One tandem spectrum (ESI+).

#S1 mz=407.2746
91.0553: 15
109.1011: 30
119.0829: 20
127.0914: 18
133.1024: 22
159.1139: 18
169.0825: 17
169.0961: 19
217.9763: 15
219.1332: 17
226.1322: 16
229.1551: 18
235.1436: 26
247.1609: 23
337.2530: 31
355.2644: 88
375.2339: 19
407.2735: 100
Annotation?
By mass alone: 109.1011 C8H13+, 91.0553 C7H7+.

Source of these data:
Organism or sample type: Homo sapiens
Acquired on: 6545 Q-TOF LC/MS
Project: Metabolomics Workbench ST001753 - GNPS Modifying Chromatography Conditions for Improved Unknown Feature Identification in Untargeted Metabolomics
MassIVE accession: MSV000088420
